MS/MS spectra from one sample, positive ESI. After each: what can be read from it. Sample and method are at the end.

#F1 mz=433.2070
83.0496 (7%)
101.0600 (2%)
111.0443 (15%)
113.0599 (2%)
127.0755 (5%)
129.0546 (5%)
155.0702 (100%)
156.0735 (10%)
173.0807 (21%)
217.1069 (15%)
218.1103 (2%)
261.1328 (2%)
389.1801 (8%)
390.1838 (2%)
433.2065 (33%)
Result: [M+H]+ of C20H32O10; best candidate, uncertain: 1,4,7,14,17,20-hexaoxacyclohexacosane-8,13,21,26-tetrone, O=C1CCCCC(=O)OCCOCCOC(=O)CCCCC(=O)OCCOCCO1. Likely class: Carboxylic acids and derivatives. (p = 0.67). RT 2.1 min.
Possible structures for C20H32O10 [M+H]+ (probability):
1,4,7,14,17,20-hexaoxacyclohexacosane-8,13,21,26-tetrone, O=C1CCCCC(=O)OCCOCCOC(=O)CCCCC(=O)OCCOCCO1 (0.67)
something else (0.33)
Assigned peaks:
m/z 83.0496 C5H7O+
m/z 111.0443 C6H7O2+
m/z 127.0755 C7H11O2+
m/z 129.0546 C6H9O3+
m/z 173.0807 C8H13O4+
m/z 217.1069 C10H17O5+
m/z 389.1801 C18H29O9+
m/z 433.2065 C20H33O10+ (precursor)

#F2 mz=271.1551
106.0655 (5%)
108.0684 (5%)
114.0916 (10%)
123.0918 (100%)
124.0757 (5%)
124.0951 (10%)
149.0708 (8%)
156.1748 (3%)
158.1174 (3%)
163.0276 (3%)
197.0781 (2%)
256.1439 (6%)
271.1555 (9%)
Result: Best ion formula, uncertain: C15H19N4O+. (p = 0.54). RT 2.1 min.
Possible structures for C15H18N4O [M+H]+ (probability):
1,3-bis(5-amino-2-methylphenyl)urea, Cc1ccc(N)cc1NC(=O)Nc1cc(N)ccc1C (0.23)
1,3-bis(3-amino-4-methylphenyl)urea, Cc1ccc(NC(=O)Nc2ccc(C)c(N)c2)cc1N (0.07)
something else (0.70)
Assigned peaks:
m/z 106.0655 C7H8N+
m/z 114.0916 C6H12NO+
m/z 123.0918 C7H11N2+
m/z 124.0757 C7H10NO+
m/z 149.0708 C8H9N2O+
m/z 271.1555 C15H19N4O+ (precursor)

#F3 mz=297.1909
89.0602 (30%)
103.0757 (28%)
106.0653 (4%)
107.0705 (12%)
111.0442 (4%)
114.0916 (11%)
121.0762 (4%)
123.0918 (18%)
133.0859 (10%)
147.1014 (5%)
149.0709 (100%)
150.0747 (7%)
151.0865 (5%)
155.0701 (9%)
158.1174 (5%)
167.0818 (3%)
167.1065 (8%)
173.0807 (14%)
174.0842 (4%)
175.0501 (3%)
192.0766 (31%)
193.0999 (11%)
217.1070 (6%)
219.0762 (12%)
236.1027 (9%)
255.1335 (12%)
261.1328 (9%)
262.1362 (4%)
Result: The ion is C13H29O7+. This scan alone may not settle the call. Much of the strong signal is not assigned to this ion. RT 2.1 min.

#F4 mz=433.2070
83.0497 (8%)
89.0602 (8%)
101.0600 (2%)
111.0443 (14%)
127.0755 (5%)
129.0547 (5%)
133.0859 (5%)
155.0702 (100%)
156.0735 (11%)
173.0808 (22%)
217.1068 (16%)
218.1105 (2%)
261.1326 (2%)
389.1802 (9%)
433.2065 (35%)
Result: [M+H]+ of C20H32O10; best candidate, uncertain: 1,4,7,14,17,20-hexaoxacyclohexacosane-8,13,21,26-tetrone, O=C1CCCCC(=O)OCCOCCOC(=O)CCCCC(=O)OCCOCCO1. (p = 0.67). RT 2.2 min.
Possible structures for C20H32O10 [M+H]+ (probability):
1,4,7,14,17,20-hexaoxacyclohexacosane-8,13,21,26-tetrone, O=C1CCCCC(=O)OCCOCCOC(=O)CCCCC(=O)OCCOCCO1 (0.67)
something else (0.33)
Assigned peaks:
m/z 83.0497 C5H7O+
m/z 89.0602 C4H9O2+
m/z 111.0443 C6H7O2+
m/z 127.0755 C7H11O2+
m/z 129.0547 C6H9O3+
m/z 133.0859 C6H13O3+
m/z 173.0808 C8H13O4+
m/z 217.1068 C10H17O5+
m/z 389.1802 C18H29O9+
m/z 433.2065 C20H33O10+ (precursor)

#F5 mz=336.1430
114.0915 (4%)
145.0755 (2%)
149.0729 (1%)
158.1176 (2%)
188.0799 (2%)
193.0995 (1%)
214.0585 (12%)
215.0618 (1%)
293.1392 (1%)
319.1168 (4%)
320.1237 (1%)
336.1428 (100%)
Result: C16H19N5NaO2+; most likely C16H19N5O2 as [M+Na]+. No structure assigned. (p = 0.89). RT 2.2 min.
Assigned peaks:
m/z 114.0915 C6H12NO+
m/z 149.0729 C8H9N2O+
m/z 158.1176 C8H16NO2+
m/z 188.0799 C8H11N3NaO+
m/z 214.0585 C9H9N3NaO2+
m/z 293.1392 C15H18N4NaO+
m/z 319.1168 C16H16N4NaO2+
m/z 336.1428 C16H19N5NaO2+ (precursor)

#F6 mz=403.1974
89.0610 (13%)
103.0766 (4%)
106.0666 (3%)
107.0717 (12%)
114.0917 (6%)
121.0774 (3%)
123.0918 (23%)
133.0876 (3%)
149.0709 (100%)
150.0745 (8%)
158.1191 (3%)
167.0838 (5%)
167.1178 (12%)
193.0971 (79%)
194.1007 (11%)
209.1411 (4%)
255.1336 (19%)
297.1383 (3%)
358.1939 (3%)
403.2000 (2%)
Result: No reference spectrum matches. Ranked ion formulas (unconfirmed): C20H27N4O5+, score 0.22. Low-mass fragments fit 89.0610 C4H9O2+. RT 2.2 min.

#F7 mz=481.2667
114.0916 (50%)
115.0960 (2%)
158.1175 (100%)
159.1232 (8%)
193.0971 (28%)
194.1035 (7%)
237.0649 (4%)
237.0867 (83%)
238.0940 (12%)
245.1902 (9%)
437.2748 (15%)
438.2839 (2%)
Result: Best ion formula, uncertain: C20H42NaO11+. This ion alone may not settle the call. Much of the strong signal is not assigned to this ion. RT 2.2 min.

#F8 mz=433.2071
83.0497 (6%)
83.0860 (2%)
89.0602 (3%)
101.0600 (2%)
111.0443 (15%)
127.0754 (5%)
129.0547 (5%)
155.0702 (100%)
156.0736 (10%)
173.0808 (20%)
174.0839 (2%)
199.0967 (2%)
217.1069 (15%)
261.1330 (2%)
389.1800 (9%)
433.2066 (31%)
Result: [M+H]+ of C20H32O10; best candidate, uncertain: 1,4,7,14,17,20-hexaoxacyclohexacosane-8,13,21,26-tetrone, O=C1CCCCC(=O)OCCOCCOC(=O)CCCCC(=O)OCCOCCO1. (p = 0.67). RT 2.3 min.
Possible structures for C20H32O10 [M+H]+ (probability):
1,4,7,14,17,20-hexaoxacyclohexacosane-8,13,21,26-tetrone, O=C1CCCCC(=O)OCCOCCOC(=O)CCCCC(=O)OCCOCCO1 (0.67)
something else (0.33)
Assigned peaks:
m/z 83.0497 C5H7O+
m/z 111.0443 C6H7O2+
m/z 127.0754 C7H11O2+
m/z 129.0547 C6H9O3+
m/z 173.0808 C8H13O4+
m/z 217.1069 C10H17O5+
m/z 389.1800 C18H29O9+
m/z 433.2066 C20H33O10+ (precursor)

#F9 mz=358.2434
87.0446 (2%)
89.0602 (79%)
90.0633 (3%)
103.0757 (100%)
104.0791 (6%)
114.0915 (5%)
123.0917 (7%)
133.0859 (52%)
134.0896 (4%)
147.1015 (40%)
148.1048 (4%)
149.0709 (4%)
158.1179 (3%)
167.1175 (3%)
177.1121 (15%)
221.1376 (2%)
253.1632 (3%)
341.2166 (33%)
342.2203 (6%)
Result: [M+NH4]+ of C15H32O8, probably COCCOCCOCCOCCOCCOCCOCCO. (p = 0.76). RT 2.3 min.
Possible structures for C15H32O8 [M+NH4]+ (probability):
COCCOCCOCCOCCOCCOCCOCCO (0.76)
something else (0.24)
Assigned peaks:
m/z 89.0602 C4H9O2+
m/z 103.0757 C5H11O2+
m/z 133.0859 C6H13O3+
m/z 147.1015 C7H15O3+
m/z 177.1121 C8H17O4+
m/z 341.2166 C15H33O8+

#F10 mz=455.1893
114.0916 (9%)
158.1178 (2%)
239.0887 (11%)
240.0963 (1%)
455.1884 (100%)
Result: Best ion formula, uncertain: C20H32NaO10+. This ion alone may not settle the call. (p = 0.84). RT 2.3 min.

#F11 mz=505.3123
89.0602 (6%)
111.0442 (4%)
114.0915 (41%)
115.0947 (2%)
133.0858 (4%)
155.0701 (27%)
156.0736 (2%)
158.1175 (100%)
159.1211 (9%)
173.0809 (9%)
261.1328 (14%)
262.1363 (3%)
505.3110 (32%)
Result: Best ion formula, uncertain: C24H45N2O9+. (p = 0.50). RT 2.3 min.
Assigned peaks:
m/z 89.0602 C4H9O2+
m/z 114.0915 C6H12NO+
m/z 133.0858 C6H13O3+
m/z 158.1175 C8H16NO2+
m/z 173.0809 C8H13O4+
m/z 261.1328 C12H21O6+
m/z 505.3110 C24H45N2O9+ (precursor)

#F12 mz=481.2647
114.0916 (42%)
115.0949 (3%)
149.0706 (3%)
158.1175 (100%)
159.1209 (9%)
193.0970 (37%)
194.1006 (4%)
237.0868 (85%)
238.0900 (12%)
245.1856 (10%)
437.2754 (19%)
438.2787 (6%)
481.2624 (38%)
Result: The ion is C20H42NaO11+. This ion alone may not settle the call. RT 2.3 min.

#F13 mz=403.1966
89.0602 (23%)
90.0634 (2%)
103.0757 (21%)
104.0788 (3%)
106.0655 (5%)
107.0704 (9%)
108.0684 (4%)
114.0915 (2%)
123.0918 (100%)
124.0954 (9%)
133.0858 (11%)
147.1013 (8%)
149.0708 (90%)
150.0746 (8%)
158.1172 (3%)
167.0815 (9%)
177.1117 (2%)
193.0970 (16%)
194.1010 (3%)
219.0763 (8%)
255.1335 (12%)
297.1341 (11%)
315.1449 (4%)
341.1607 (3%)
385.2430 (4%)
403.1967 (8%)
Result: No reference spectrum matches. Formula: undetermined. Low-mass fragments fit 107.0704 C4H11O3+, 89.0602 C4H9O2+. Commonly read as 89.0602 (polyethylene glycol unit), though other structures fit. RT 2.4 min.

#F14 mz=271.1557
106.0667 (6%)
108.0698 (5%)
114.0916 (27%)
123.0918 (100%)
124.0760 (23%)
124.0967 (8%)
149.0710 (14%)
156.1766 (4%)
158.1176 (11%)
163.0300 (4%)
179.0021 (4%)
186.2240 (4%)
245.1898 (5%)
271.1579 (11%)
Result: C15H19N4O+; most likely C15H18N4O as [M+H]+. No structure assigned. (p = 0.78). RT 2.4 min.
Possible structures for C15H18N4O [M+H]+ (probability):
1,3-bis(3-amino-4-methylphenyl)urea, Cc1ccc(NC(=O)Nc2ccc(C)c(N)c2)cc1N (0.16)
1,3-bis(5-amino-2-methylphenyl)urea, Cc1ccc(N)cc1NC(=O)Nc1cc(N)ccc1C (0.14)
something else (0.70)
Assigned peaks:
m/z 106.0667 C7H8N+
m/z 114.0916 C6H12NO+
m/z 123.0918 C7H11N2+
m/z 124.0760 C7H10NO+
m/z 149.0710 C8H9N2O+
m/z 271.1579 C15H19N4O+ (precursor)

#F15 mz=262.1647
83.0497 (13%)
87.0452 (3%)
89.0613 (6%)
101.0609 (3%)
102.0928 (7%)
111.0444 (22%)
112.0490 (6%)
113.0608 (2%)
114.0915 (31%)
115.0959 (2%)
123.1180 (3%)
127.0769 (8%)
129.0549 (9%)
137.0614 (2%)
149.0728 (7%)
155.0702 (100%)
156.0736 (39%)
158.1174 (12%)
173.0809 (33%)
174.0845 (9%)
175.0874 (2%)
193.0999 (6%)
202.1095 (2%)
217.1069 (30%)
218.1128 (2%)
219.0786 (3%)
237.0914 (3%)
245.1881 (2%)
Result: C12H24NO5+; most likely C12H23NO5 as [M+H]+. No structure assigned. This scan alone may not settle the call. (p = 0.81). RT 2.4 min.
Assigned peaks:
m/z 83.0497 C5H7O+
m/z 89.0613 C4H9O2+
m/z 102.0928 C5H12NO+
m/z 111.0444 C6H7O2+
m/z 114.0915 C6H12NO+
m/z 127.0769 C7H11O2+
m/z 129.0549 C6H9O3+
m/z 158.1174 C8H16NO2+
m/z 173.0809 C8H13O4+
m/z 217.1069 C10H17O5+

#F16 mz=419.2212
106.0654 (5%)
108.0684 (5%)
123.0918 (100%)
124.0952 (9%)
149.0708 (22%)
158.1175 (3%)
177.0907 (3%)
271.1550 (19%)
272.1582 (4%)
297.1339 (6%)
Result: [M+H]+ of C23H26N6O2; a weak lead is Cc1ccc(NC(=O)NC(C)c2ccccn2)cc1NC(=O)NC(C)c1ccccn1 or something close to it. (p = 0.51). RT 2.4 min.
Assigned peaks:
m/z 106.0654 C7H8N+
m/z 123.0918 C7H11N2+
m/z 149.0708 C8H9N2O+
m/z 271.1550 C15H19N4O+
m/z 297.1339 C16H17N4O2+

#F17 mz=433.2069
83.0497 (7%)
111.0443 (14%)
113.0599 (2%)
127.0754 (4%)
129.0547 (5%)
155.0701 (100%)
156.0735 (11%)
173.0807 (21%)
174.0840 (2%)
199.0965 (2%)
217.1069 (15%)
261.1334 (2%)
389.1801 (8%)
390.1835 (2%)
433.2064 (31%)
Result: [M+H]+ of C20H32O10; best candidate, uncertain: 1,4,7,14,17,20-hexaoxacyclohexacosane-8,13,21,26-tetrone, O=C1CCCCC(=O)OCCOCCOC(=O)CCCCC(=O)OCCOCCO1. (p = 0.67). RT 2.4 min.
Possible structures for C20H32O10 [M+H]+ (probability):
1,4,7,14,17,20-hexaoxacyclohexacosane-8,13,21,26-tetrone, O=C1CCCCC(=O)OCCOCCOC(=O)CCCCC(=O)OCCOCCO1 (0.67)
something else (0.33)
Assigned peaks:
m/z 83.0497 C5H7O+
m/z 111.0443 C6H7O2+
m/z 127.0754 C7H11O2+
m/z 129.0547 C6H9O3+
m/z 173.0807 C8H13O4+
m/z 217.1069 C10H17O5+
m/z 389.1801 C18H29O9+
m/z 433.2064 C20H33O10+ (precursor)

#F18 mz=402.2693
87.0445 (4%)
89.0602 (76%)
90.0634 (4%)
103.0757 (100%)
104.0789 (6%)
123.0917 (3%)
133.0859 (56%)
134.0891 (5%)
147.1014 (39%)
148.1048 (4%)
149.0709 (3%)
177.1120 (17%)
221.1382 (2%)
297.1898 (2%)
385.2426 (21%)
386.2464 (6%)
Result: [M+NH4]+ of C17H36O9, probably COCCOCCOCCOCCOCCOCCOCCOCCO. Likely class: Organooxygen compounds. (p = 0.77). RT 2.4 min.
Possible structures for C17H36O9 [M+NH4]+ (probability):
COCCOCCOCCOCCOCCOCCOCCOCCO (0.77)
something else (0.23)
Assigned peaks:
m/z 89.0602 C4H9O2+
m/z 103.0757 C5H11O2+
m/z 133.0859 C6H13O3+
m/z 147.1014 C7H15O3+
m/z 177.1120 C8H17O4+
m/z 385.2426 C17H37O9+

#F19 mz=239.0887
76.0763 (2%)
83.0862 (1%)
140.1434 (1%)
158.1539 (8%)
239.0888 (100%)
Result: The ion is C10H16NaO5+. This ion alone may not settle the call. RT 2.4 min.

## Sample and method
Organism or sample type: Homo sapiens
MS platform: Q Exactive
Study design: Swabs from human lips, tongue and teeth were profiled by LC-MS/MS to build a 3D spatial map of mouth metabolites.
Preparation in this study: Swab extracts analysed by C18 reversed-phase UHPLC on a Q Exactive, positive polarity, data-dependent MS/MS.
Method: C18 RP-UHPLC, Q Exactive, positive mode
Material: mouth swab
Project: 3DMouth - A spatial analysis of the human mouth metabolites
